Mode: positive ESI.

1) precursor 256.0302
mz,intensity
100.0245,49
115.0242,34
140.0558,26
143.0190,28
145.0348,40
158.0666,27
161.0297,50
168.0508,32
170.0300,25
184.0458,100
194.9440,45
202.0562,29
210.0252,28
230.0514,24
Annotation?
Neutral losses: CH2O2 to 210.0252, C3H2O3 to 170.0300. No confident formula. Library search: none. RT 0.8 min.

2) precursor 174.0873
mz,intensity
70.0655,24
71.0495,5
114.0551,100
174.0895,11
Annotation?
Tentatively 2-oxoarginine, N=C(N)NCCCC(=O)C(=O)O (C6H11N3O3, [M+H]+). Class: Carboxylic acids and derivatives. (p = 0.69). RT 1.2 min.
Ranked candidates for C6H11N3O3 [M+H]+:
- 2-oxoarginine, N=C(N)NCCCC(=O)C(=O)O, p=0.69
- none of these, p=0.31
Peak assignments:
- 70.0655: C4H8N+
- 71.0495: C4H7O+
- 114.0551: C5H8NO2+ (loss of CH4N2O)
- 174.0895: C6H12N3O3+ (precursor)

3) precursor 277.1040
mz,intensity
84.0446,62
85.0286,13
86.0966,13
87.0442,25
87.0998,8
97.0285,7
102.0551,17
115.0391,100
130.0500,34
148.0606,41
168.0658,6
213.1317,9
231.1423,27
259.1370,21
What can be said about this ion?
Neutral losses: C5H7NO3 to 148.0606. Fragments with one fitting formula: 168.0658 C8H10NO3+, 148.0606 C5H10NO4+, 130.0500 C5H8NO3+, 115.0391 C5H7O3+, 102.0551 C4H8NO2+, 97.0285 C5H5O2+, 87.0442 C4H7O2+, 86.0966 C5H12N+, 85.0286 C4H5O2+, 84.0446 C4H6NO+. Commonly read as 84.0446 (glutamate or glutamine fragment), though other structures fit. Ranked ion formulas (unconfirmed): C10H17N2O7+ 0.39. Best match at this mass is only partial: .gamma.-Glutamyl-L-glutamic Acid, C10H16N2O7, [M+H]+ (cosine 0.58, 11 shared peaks). RT 2.0 min.

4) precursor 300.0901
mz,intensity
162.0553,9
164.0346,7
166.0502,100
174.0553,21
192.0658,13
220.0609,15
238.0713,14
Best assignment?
Ion C13H18NO5S+, likely [M]+ of C13H18NO5S; structure open. (p = 0.87). RT 2.7 min.
Ranked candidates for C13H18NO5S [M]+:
- C[S+](C)CCC(Nc1cc(C(=O)O)ccc1O)C(=O)O (in silico), p=0.21
- none of these, p=0.79
Peak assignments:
- 162.0553: C9H8NO2+
- 164.0346: C8H6NO3+
- 166.0502: C8H8NO3+
- 174.0553: C10H8NO2+
- 192.0658: C10H10NO3+
- 220.0609: C11H10NO4+ (loss of C2H8OS)
- 238.0713: C11H12NO5+ (loss of C2H6S)

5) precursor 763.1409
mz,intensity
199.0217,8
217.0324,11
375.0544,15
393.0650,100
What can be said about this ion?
Best ion formula, uncertain: C24H36NaO26+. (p = 0.81). RT 3.6 min.
Peak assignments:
- 199.0217: C6H8NaO6+
- 217.0324: C6H10NaO7+
- 375.0544: C12H16NaO12+
- 393.0650: C12H18NaO13+

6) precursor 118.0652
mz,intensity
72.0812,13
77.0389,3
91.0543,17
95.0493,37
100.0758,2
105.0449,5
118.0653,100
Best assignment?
The ion is C8H8N+. Another ion of the same compound would help confirm this. RT 3.7 min.

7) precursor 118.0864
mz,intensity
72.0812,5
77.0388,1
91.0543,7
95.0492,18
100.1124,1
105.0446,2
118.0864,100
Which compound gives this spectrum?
Best ion formula, uncertain: C5H12NO2+. Possibly formed in the source. RT 3.8 min.

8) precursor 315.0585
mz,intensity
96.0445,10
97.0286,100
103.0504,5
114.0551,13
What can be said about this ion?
Tentatively Phosphoribosyl-N-formylglycineamide, O=CNCC(=O)NC1OC(COP(=O)(O)O)C(O)C1O (C8H15N2O9P, [M+H]+). Class: Pyrimidine nucleotides. (p = 0.56). RT 4.3 min.
Ranked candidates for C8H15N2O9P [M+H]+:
- Phosphoribosyl-N-formylglycineamide, O=CNCC(=O)NC1OC(COP(=O)(O)O)C(O)C1O, p=0.56
- O=CNCC(=O)NC1OCC(O)C(O)C1OP(=O)(O)O, p=0.04
- NC(=O)CN(C=O)C1OC(CO)C(O)C1OP(=O)(O)O, p=0.04
- none of these, p=0.36
Peak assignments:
- 96.0445: C5H6NO+
- 97.0286: C5H5O2+
- 103.0504: C3H7N2O2+
- 114.0551: C5H8NO2+

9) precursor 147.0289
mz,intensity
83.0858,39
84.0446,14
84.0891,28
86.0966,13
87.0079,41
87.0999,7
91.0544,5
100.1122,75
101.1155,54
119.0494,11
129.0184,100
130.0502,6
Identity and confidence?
Neutral losses: H2O to 129.0184, C2H4O2 to 87.0079. Fragments with one fitting formula: 129.0184 C5H5O4+, 87.0079 C3H3O3+, 84.0446 C4H6NO+. No confident formula. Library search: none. RT 4.4 min.

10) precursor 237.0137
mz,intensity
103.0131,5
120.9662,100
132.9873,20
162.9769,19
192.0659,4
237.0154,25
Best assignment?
Ion C5H11NaO7P+, likely [M+Na]+ of C5H11O7P; structure open. Some main peaks are unassigned, so the spectrum may be mixed. RT 5.5 min.

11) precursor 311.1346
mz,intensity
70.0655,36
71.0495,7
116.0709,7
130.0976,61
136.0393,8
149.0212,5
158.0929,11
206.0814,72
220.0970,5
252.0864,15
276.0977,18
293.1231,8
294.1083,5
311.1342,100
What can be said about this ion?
Ion C13H19N4O5+, likely [M+H]+ of C13H18N4O5; structure open. Class: Carboxylic acids and derivatives. (p = 0.75). RT 5.9 min.
Peak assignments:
- 70.0655: C4H8N+
- 71.0495: C4H7O+
- 116.0709: C5H10NO2+
- 130.0976: C5H12N3O+
- 136.0393: C7H6NO2+
- 158.0929: C6H12N3O2+
- 206.0814: C11H12NO3+
- 220.0970: C12H14NO3+ (loss of CH5N3O2)
- 252.0864: C12H14NO5+ (loss of CH5N3)
- 276.0977: C13H14N3O4+ (loss of H2O + NH3)
- 294.1083: C13H16N3O5+ (loss of NH3)
- 311.1342: C13H19N4O5+ (precursor)

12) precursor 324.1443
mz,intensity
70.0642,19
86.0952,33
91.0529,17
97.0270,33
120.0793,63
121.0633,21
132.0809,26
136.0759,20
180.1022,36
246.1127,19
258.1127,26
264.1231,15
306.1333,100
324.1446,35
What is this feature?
[M+H-H2O]+ of C16H23NO7; a weak lead is COC(=O)C(Cc1ccccc1)NCC(=O)C(O)C(O)C(O)CO or something close to it. (p = 0.51). RT 7.6 min.
Ranked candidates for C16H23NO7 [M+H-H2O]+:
- COC(=O)C(Cc1ccccc1)NCC(=O)C(O)C(O)C(O)CO, p=0.35
- none of these, p=0.65
Peak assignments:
- 70.0642: C4H8N+
- 132.0809: C9H10N+
- 136.0759: C8H10NO+
- 180.1022: C10H14NO2+
- 246.1127: C14H16NO3+ (loss of C2H6O3)
- 258.1127: C15H16NO3+ (loss of CH6O3)
- 264.1231: C14H18NO4+ (loss of C2H4O2)
- 306.1333: C16H20NO5+ (loss of H2O)
- 324.1446: C16H22NO6+ (precursor)

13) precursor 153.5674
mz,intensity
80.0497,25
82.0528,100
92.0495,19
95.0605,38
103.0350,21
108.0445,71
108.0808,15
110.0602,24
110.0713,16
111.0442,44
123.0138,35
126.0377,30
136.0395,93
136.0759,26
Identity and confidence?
No confident formula. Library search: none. RT 7.8 min.

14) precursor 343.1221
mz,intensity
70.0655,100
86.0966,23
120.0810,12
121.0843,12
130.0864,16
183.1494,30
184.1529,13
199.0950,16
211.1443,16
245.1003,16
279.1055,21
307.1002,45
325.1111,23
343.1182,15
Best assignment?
Best ion formula, uncertain: C15H20NO8+. What was isolated is the M+1 isotope of that ion. RT 8.1 min.

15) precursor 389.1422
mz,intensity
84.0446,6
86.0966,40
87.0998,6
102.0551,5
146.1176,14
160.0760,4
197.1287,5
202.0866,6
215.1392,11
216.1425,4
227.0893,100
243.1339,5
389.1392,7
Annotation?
Neutral losses: C6H10O5 to 227.0893. Fragments with one fitting formula: 146.1176 C7H16NO2+, 86.0966 C5H12N+, 84.0446 C4H6NO+. Commonly read as 86.0966 (leucine or isoleucine immonium), though other structures fit. No confident formula. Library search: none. RT 8.4 min.

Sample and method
Organism: Solanum lycopersicum
Instrument: Q Exactive
This injection: method: Scherzo column, positive ESI, Q Exactive; material: Seed; extract: methanol-water (1:1)
Data set: Tomato Endophyte Positive Mode
MassIVE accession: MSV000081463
